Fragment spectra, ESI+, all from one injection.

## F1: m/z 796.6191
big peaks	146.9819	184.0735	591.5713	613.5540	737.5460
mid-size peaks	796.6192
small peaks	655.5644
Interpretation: Best ion formula, uncertain: C44H88NNaO7P+. Likely class: Glycerophospholipids. (p = 0.80). Observed at 3748 s.
Fragment ions: 146.9819 C2H5NaO4P+; 591.5713 C39H75O3+; 737.5460 C41H79NaO7P+; 796.6192 C44H88NNaO7P+ (precursor)

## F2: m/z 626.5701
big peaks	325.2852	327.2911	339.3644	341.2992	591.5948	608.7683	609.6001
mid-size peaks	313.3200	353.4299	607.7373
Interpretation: Best ion formula, uncertain: C38H76NO5+. Observed at 3756 s.

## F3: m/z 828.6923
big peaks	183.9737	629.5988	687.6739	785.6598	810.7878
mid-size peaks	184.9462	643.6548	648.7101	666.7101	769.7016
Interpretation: Best ion formula, uncertain: C48H94NO9+. A better scan would help confirm this. Observed at 3758 s.

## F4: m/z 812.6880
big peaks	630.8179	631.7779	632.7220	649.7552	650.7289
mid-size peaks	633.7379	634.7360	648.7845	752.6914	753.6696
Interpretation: Ion formula C48H92NO8+; adduct and structure open. What was isolated is the M+2 isotope of that ion. Observed at 3761 s.

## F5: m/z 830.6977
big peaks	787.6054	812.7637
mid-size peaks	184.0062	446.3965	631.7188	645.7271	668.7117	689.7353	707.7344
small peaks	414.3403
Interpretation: Ion formula C48H97NO7P+; adduct and structure open. A better scan would help confirm this. Much of the strong signal is not assigned to this ion. Observed at 3763 s.

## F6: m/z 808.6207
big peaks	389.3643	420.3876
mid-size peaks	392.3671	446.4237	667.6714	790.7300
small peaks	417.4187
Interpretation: Ion formula C47H87NO7P+; adduct and structure open. Likely class: Glycerophospholipids. A better scan would help confirm this. (p = 0.92). Observed at 3772 s.
Fragment ions: 389.3643 C26H47NO+•

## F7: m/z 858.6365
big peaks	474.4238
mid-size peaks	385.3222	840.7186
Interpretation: Ion formula C51H89NO7P+; adduct and structure open. Likely class: Glycerophospholipids. A better scan would help confirm this. (p = 0.96). Observed at 3777 s.

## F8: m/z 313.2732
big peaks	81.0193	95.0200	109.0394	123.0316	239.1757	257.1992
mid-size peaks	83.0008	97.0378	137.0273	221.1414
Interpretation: Best ion formula, uncertain: C19H37O3+. A better scan would help confirm this. Observed at 3784 s.

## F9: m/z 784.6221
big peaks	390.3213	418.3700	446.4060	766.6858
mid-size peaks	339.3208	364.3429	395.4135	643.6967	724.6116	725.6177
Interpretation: Best ion formula, uncertain: C45H87NO7P+. A better scan would help confirm this. Observed at 3786 s.

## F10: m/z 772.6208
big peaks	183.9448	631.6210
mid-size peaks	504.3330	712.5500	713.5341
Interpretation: Best ion formula, uncertain: C44H87NO7P+. Much of the strong signal is not assigned to this ion. Observed at 3790 s.

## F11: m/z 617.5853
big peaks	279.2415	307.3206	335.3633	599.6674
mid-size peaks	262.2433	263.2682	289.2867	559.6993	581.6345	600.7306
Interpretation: Best ion formula, uncertain: C41H77O3+. A better scan would help confirm this. Much of the strong signal is not assigned to this ion. Observed at 3791 s.

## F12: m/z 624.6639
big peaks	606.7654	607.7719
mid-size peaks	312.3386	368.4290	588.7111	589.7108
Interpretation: Ion formula C41H86NO2+; adduct and structure open. A better scan would help confirm this. Observed at 3796 s.

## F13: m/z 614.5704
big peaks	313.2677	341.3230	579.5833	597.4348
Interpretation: Best ion formula, uncertain: C37H76NO5+. A better scan would help confirm this. Much of the strong signal is not assigned to this ion. Observed at 3797 s.

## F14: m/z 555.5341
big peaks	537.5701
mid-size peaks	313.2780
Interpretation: Best ion formula, uncertain: C35H71O4+. A better scan would help confirm this. Much of the strong signal is not assigned to this ion. Observed at 3798 s.

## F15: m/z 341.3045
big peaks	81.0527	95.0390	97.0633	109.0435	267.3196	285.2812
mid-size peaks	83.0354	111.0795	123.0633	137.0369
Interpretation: Ion formula C21H41O3+; adduct and structure open. A better scan would help confirm this. Observed at 3801 s.

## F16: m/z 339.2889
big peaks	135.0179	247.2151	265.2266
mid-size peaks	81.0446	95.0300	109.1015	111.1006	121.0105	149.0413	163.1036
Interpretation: Ion formula C21H39O3+; adduct and structure open. A better scan would help confirm this. Observed at 3802 s.

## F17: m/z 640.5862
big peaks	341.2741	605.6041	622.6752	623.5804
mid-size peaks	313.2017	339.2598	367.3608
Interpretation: Best ion formula, uncertain: C39H78NO5+. A better scan would help confirm this. Much of the strong signal is not assigned to this ion. Observed at 3805 s.

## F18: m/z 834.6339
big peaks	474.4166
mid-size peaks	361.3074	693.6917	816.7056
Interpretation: Ion formula C49H89NO7P+; adduct and structure open. A better scan would help confirm this. Observed at 3805 s.

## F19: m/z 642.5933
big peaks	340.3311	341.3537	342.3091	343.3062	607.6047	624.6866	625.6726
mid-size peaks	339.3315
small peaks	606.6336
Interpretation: Best ion formula, uncertain: C39H78NO5+. What was isolated is the M+2 isotope of that ion. Observed at 3813 s.

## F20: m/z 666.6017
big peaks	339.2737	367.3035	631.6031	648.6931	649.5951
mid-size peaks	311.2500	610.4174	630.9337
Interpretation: Ion formula C41H80NO5+; adduct and structure open. A better scan would help confirm this. Much of the strong signal is not assigned to this ion. Observed at 3820 s.

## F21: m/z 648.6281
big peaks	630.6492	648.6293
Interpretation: Reads as inorganic or metal-containing ion. (p = 0.65). Observed at 3825 s.

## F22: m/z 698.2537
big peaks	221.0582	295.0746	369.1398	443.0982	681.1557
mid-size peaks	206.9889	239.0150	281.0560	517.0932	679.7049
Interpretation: Reads as siloxane background ion. A better scan would help confirm this. (p = 0.93). Observed at 3834 s.

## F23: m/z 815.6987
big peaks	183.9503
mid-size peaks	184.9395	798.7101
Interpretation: Best ion formula, uncertain: C47H96N2O6P+. Much of the strong signal is not assigned to this ion. Observed at 3846 s.

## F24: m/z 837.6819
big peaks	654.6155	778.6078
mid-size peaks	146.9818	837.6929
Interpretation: Likely the lipid SM 42:1;O2 (C47H95N2O6P, [M+Na]+). (p = 0.83). Observed at 3849 s.
Fragment ions: 146.9818 C2H5NaO4P+; 778.6078 C44H86NNaO6P+

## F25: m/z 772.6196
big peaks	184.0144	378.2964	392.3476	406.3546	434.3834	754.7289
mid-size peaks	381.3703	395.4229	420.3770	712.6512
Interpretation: Ion formula C44H87NO7P+; adduct and structure open. A better scan would help confirm this. Observed at 3857 s.

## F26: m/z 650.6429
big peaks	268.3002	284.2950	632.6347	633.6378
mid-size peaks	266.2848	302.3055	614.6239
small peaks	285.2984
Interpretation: A weak lead: Cer 42:1;O2, C42H83NO3, [M+H]+. (p = 0.65). Observed at 3862 s.
Fragment ions: 266.2848 C18H36N+; 268.3002 C18H38N+; 284.2950 C18H38NO+; 302.3055 C18H40NO2+; 614.6239 C42H80NO+; 632.6347 C42H82NO2+

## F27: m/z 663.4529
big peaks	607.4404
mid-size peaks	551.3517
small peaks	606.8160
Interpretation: Ion formula C42H64O4P+; adduct and structure open. A better scan would help confirm this. Much of the strong signal is not assigned to this ion. Observed at 3864 s.

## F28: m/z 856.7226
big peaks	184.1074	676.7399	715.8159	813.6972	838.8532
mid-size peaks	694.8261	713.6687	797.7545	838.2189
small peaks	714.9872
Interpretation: Best ion formula, uncertain: C50H98NO9+. A better scan would help confirm this. Much of the strong signal is not assigned to this ion. Observed at 3867 s.

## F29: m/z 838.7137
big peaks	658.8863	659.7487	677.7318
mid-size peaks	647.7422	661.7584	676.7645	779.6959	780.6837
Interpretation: Ion formula C50H96NO8+; adduct and structure open. A better scan would help confirm this. Observed at 3867 s.

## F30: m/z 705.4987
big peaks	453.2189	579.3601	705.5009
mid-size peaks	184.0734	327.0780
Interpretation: Best ion formula, uncertain: C42H70N2NaO3S+. A better scan would help confirm this. (p = 0.70). Observed at 3880 s.
Fragment ions: 184.0734 C10H11NNaO+; 453.2189 C24H34N2NaO3S+; 579.3601 C33H52N2NaO3S+; 705.5009 C42H70N2NaO3S+ (precursor)

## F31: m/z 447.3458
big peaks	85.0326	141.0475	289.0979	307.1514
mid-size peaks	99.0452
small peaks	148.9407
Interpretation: Best ion formula, uncertain: C28H47O4+. A better scan would help confirm this. Much of the strong signal is not assigned to this ion. Observed at 3887 s.

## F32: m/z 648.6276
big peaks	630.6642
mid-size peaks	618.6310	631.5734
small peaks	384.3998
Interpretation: Reads as inorganic or metal-containing ion. (p = 0.80). Observed at 3893 s.

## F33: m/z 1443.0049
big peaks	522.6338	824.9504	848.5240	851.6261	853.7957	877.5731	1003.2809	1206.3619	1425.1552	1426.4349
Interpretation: Best ion formula, uncertain: C79H146NO17P2+. A better scan would help confirm this. Much of the strong signal is not assigned to this ion. Observed at 3896 s.

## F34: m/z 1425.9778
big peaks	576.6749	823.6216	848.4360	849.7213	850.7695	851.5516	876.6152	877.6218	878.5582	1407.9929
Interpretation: Best ion formula, uncertain: C79H143O17P2+. Another ion of the same compound would help confirm this. Much of the strong signal is not assigned to this ion. Observed at 3897 s.

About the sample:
Sample origin: Homo sapiens
Acquired on: LTQ Orbitrap Velos
Sample: time: 0 hours; method: lipidomics, positive mode; treatment: MERS-CoV expressing RFP infection; material: Calu-3 2B4 cells
Study: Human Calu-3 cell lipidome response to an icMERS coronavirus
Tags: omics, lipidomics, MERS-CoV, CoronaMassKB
